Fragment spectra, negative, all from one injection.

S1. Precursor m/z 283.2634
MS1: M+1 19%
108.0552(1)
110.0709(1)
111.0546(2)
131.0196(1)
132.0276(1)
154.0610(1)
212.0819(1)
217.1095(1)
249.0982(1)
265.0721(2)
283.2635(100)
Ion formula probably C18H35O2-. RT 169 s. Collision energy 35.

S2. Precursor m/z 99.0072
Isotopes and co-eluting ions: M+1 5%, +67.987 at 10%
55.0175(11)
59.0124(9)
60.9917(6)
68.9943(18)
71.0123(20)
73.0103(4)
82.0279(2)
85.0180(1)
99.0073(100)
Mass differences fit CO to 71.0123, CO2 to 55.0175. RT 172 s. Collision energy 35.

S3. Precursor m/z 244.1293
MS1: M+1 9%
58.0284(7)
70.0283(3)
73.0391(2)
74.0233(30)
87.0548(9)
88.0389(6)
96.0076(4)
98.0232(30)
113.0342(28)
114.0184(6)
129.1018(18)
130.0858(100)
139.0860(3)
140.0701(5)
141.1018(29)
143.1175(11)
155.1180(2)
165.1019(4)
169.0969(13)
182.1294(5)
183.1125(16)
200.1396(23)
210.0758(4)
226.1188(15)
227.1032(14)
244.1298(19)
Ion formula probably C10H18N3O4-. The call may need more than this one scan. RT 175 s. Collision energy 35.

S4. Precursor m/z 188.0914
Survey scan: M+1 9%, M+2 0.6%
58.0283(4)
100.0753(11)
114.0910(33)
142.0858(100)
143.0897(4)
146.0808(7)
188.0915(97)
Mass differences fit CH2O2 to 142.0858, C2H2O3 to 114.0910. RT 178 s. Collision energy 35.

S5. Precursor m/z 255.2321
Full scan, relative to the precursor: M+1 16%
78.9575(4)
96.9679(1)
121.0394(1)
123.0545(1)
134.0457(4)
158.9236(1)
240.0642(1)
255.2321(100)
Likely formula C16H32O2 ([M-H]-, ion C16H31O2-). RT 181 s. Collision energy 35.

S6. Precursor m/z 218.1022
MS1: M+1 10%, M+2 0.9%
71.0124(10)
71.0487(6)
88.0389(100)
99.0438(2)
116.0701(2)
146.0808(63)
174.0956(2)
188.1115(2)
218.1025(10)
Ion formula C9H16NO5-; adduct and structure open. RT 181 s. Collision energy 35.

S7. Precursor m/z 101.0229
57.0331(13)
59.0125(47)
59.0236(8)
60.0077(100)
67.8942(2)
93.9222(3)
Mass differences fit C2H2O to 59.0125. The spectrum may be mixed. RT 186 s. Collision energy 35.

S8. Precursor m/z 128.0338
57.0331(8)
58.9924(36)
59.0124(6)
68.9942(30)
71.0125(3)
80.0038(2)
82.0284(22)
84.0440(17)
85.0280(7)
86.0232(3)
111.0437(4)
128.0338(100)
Mass differences fit HNCO to 85.0280, CO2 to 84.0440, CH2O2 to 82.0284. Low-mass fragments fit 71.0125 C3H3O2-. RT 189 s. Collision energy 35.

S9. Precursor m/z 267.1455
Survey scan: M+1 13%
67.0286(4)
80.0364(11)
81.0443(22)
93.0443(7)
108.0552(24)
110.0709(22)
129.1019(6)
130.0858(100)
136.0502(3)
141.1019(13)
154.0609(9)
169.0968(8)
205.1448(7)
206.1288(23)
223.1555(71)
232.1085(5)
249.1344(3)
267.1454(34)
Tentatively Histidinyl-Isoleucine, CCC(C)C(NC(=O)C(N)Cc1c[nH]cn1)C(=O)O or a related isomer (C12H20N4O3, [M-H]-). Confidence 0.57. RT 189 s. Collision energy 35.
Peak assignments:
m/z 267.1454 C12H19N4O3- precursor
m/z 232.1085 C12H14N3O2- (H2O + NH3 lost)
m/z 223.1555 C11H19N4O- (CO2 lost)
m/z 206.1288 C11H16N3O- (CH3NO2 lost)
m/z 205.1448 C11H17N4- (CH2O3 lost)
m/z 169.0968 C8H13N2O2- (C4H6N2O lost)
m/z 154.0609 C6H8N3O2- (C6H11NO lost)
m/z 80.0364 CH6NO3- (C11H13N3 lost)
Structure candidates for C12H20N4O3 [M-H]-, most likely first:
Histidinyl-Leucine, CC(C)CC(NC(=O)C(N)Cc1c[nH]cn1)C(=O)O 0.11
Histidinyl-Isoleucine, CCC(C)C(NC(=O)C(N)Cc1c[nH]cn1)C(=O)O 0.08
something else 0.81

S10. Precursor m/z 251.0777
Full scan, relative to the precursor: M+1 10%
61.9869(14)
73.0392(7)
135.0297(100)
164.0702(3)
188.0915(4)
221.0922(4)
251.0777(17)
Ranked ion formulas (unconfirmed): C10H11N4O4- 0.74. RT 195 s. Collision energy 35.

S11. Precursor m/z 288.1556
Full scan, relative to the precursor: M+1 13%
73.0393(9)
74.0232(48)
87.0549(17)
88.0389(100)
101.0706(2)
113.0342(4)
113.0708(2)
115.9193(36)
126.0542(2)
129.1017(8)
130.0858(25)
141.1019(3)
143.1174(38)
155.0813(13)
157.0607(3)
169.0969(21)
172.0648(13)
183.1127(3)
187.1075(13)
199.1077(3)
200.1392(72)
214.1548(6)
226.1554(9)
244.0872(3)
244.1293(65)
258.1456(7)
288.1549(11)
Ion formula probably C12H22N3O5-. The call may need more than this one scan. RT 195 s. Collision energy 35.

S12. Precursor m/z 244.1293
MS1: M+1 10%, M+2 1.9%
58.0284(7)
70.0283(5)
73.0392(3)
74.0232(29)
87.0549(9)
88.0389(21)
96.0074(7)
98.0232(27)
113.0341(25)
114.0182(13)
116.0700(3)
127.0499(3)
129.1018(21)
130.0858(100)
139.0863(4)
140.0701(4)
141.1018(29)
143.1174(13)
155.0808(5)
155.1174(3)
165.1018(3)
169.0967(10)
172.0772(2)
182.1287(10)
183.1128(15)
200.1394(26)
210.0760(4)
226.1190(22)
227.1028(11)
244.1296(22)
Ion formula probably C10H18N3O4-. The call may need more than this one scan. RT 198 s. Collision energy 35.

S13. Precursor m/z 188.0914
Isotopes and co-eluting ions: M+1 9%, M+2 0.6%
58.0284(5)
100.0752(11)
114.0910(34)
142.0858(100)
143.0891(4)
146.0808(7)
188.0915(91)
Mass differences fit CH2O2 to 142.0858, C2H2O3 to 114.0910. RT 201 s. Collision energy 35.

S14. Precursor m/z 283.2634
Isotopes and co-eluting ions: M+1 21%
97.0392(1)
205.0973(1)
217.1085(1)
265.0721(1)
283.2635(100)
Ion formula probably C18H35O2-. RT 204 s. Collision energy 35.

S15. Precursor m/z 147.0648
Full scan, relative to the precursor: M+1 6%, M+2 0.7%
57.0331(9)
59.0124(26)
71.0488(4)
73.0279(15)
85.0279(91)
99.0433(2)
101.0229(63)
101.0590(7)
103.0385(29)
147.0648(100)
Ion formula C6H11O4-; adduct and structure open. A better scan would help confirm this. Some main peaks are unassigned, so the spectrum may be mixed. RT 207 s. Collision energy 40.

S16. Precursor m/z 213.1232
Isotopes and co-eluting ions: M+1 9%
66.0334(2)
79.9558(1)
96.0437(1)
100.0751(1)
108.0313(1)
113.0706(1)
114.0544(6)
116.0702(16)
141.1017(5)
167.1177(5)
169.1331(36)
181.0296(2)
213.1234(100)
Mass differences fit CO2 to 169.1331, CH2O2 to 167.1177. RT 207 s. Collision energy 35.

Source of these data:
Source: Saccharomyces cerevisiae
Acquired on: Thermo Q Exactive Orbitrap
Preparation in this study: Cells washed with ammonium acetate, extracted in 80% methanol at -80C, dried and reconstituted in 50% acetonitrile; HILIC (ZIC-pHILIC, pH 9.7) on Vanquish UHPLC with Q Exactive, polarity switching, full scan 70-1000.
Run details: genotype: wild type; medium: yeast Synthetic Complete Medium; extract: 80% methanol; material: yeast cells
Data set: A pathogenic role for histone H3 copper reductase activity in a yeast model of Friedreich’s Ataxia
